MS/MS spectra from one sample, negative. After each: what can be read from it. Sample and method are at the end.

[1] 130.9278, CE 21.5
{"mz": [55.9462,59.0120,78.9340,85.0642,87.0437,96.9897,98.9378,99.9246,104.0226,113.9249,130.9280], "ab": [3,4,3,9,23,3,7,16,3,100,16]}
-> Likely inorganic or metal-containing ion. Confidence 0.80. RT 4.2 min.

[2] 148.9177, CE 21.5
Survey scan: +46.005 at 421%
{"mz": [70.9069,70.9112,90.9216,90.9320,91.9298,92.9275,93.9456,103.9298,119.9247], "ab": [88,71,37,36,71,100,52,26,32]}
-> Likely inorganic or metal-containing ion. Confidence 0.80. RT 4.2 min.

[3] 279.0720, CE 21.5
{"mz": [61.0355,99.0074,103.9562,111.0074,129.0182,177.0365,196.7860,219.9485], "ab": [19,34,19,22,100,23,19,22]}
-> Best ion formula, uncertain: C10H15O9-. RT 4.2 min.

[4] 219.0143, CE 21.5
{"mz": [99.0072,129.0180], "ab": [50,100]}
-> Best ion formula, uncertain: C7H7O8-. This scan alone may not settle the call. The spectrum may be mixed. RT 4.2 min.

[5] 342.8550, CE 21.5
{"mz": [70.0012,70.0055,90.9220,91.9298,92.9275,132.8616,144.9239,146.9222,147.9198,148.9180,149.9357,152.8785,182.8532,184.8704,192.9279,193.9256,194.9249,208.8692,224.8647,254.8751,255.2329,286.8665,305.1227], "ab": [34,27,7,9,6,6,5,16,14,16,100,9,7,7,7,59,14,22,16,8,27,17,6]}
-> Likely inorganic or metal-containing ion. Confidence 0.80. RT 4.2 min.

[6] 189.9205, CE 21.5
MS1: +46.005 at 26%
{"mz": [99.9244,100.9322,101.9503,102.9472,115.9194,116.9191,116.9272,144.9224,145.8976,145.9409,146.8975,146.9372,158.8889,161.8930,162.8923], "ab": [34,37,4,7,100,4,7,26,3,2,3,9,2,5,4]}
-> Likely inorganic or metal-containing ion. Confidence 0.80. RT 4.2 min.

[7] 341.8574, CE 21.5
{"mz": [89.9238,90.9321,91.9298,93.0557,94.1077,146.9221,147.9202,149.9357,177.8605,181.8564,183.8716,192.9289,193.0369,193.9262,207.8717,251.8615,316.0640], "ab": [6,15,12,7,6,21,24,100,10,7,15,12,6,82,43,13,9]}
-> Likely inorganic or metal-containing ion. Confidence 0.80. RT 4.2 min.

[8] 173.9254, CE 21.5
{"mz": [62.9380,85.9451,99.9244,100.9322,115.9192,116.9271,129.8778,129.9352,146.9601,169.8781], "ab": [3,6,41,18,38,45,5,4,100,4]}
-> Likely inorganic or metal-containing ion. Confidence 0.80. RT 4.2 min.

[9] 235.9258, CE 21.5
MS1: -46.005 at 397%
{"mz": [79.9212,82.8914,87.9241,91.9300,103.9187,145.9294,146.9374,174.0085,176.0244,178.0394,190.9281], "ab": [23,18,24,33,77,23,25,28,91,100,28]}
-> Likely inorganic or metal-containing ion. Confidence 0.80. RT 4.2 min.

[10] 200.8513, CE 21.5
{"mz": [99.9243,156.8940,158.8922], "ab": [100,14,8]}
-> Likely inorganic or metal-containing ion. This scan alone may not settle the call. Confidence 0.78. The spectrum may be mixed. RT 4.2 min.

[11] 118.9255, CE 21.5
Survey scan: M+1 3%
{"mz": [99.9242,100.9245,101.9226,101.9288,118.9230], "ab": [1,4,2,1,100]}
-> Likely inorganic or metal-containing ion. Confidence 0.80. RT 4.2 min.

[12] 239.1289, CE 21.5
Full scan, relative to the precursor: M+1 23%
{"mz": [101.0596,104.8743,154.0625,195.1385,223.0282,239.1278], "ab": [7,4,10,100,14,26], "ann": ["","","","C12H19O2- (CO2 lost)","","C13H19O4- (precursor)"]}
-> Likely formula C13H20O4 ([M-H]-, ion C13H19O4-). This scan alone may not settle the call. Confidence 0.74. RT 4.2 min.

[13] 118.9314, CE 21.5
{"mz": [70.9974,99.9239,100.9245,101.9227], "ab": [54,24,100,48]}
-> Likely inorganic or metal-containing ion. Confidence 0.80. The spectrum may be mixed. RT 4.2 min.

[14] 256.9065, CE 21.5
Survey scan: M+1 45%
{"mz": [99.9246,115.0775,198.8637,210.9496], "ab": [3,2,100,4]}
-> Likely inorganic or metal-containing ion. This scan alone may not settle the call. Confidence 0.78. RT 4.2 min.

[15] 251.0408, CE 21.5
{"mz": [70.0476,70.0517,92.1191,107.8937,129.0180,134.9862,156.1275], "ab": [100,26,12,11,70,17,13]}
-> Best ion formula, uncertain: C8H11O9-. This scan alone may not settle the call. Much of the strong signal is not assigned to this ion. RT 4.2 min.

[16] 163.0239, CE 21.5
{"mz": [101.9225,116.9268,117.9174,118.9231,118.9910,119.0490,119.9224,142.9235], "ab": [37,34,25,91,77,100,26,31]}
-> Likely inorganic or metal-containing ion. Confidence 0.80. The spectrum may be mixed. RT 4.2 min.

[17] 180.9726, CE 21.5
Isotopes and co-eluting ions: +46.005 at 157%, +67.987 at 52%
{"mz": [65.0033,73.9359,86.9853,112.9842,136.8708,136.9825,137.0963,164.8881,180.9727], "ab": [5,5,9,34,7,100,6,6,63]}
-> Likely inorganic or metal-containing ion. Confidence 0.80. RT 4.2 min.

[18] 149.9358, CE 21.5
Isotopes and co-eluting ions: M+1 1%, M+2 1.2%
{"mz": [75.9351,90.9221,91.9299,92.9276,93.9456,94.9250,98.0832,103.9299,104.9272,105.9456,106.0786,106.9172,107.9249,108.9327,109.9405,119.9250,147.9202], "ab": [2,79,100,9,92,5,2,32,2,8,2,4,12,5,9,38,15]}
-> Likely inorganic or metal-containing ion. Confidence 0.80. RT 4.2 min.

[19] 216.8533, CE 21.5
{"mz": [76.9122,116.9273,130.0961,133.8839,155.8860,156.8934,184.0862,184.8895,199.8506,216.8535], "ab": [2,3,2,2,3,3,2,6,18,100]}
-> Likely inorganic or metal-containing ion. Confidence 0.80. RT 4.2 min.

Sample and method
Species: Solanum lycopersicum
Acquired on: Thermo Q Exactive Plus Orbitrap
Preparation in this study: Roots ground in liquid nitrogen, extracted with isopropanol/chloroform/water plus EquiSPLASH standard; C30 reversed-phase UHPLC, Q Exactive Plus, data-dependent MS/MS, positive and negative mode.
Material: roots
Strain: Moneymaker
Method: C30 reversed phase, negative mode
Treatment: hypoxia (48 h waterlogging)
Extract: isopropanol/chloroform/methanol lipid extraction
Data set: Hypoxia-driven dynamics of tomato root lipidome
